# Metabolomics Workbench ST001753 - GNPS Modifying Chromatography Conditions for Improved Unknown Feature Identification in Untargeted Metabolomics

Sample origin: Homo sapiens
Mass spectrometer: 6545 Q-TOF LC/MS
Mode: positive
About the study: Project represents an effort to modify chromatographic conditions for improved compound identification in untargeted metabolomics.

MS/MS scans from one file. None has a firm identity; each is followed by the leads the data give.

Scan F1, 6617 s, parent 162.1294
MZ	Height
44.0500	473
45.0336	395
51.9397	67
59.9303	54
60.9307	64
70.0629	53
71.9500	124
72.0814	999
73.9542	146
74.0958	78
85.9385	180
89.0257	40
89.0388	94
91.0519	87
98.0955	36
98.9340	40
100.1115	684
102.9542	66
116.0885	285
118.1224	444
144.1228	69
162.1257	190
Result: Losses from the precursor: C2H6O to 116.0885. Small ions: 100.1115 C6H14N+, 89.0388 C7H5+, 74.0958 C4H12N+, 44.0500 C2H6N+.

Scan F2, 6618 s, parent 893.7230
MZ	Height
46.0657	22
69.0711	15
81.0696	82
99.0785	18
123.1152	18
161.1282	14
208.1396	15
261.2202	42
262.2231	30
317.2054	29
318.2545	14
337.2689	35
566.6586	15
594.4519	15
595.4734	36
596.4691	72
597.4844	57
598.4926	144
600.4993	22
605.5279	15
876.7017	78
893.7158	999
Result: Small ions: 81.0696 C6H9+, 46.0657 C2H8N+.

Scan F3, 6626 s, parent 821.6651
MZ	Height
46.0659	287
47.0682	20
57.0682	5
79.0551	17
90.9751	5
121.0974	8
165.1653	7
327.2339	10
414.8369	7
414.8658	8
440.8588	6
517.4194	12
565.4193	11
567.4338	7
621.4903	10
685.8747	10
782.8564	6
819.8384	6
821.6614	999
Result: Small ions: 79.0551 C6H7+, 46.0659 C2H8N+.

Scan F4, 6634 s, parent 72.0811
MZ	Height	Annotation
42.0343	643	C2H4N+ loss of C2H6
42.0594	14
44.0500	999	C2H6N+ loss of C2H4
44.0839	12
44.1373	26
44.2817	26
55.9361	36
56.0493	337	C3H6N+ loss of CH4
57.0578	331
72.0811	284	C4H10N+ precursor
Result: Best ion formula, uncertain: C4H10N+.

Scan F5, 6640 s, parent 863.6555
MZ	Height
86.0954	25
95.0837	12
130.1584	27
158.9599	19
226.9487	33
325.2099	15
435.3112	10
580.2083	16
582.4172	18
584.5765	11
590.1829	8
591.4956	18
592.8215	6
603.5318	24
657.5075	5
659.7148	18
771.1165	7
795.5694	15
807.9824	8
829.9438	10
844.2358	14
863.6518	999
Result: Small ions: 130.1584 C8H20N+, 86.0954 C5H12N+. Often a marker: 86.0954 (leucine or isoleucine immonium); isomers are possible.

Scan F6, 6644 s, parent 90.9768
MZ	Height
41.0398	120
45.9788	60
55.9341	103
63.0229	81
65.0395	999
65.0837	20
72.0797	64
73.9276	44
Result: Unknown.

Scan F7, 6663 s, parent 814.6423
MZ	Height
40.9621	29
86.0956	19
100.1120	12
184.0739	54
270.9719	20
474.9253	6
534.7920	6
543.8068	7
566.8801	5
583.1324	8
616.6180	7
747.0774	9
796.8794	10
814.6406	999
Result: Small ions: 100.1120 C6H14N+, 86.0956 C5H12N+.

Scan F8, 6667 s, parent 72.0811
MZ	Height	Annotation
41.0397	14
42.0340	194	C2H4N+ loss of C2H6
43.0404	99
44.0499	999	C2H6N+ loss of C2H4
44.0766	14
44.5054	18
49.8629	11
55.9349	102
55.9572	62
56.0499	213	C3H6N+ loss of CH4
56.0827	11
72.0800	284	C4H10N+ precursor
Result: Best ion formula, uncertain: C4H10N+.
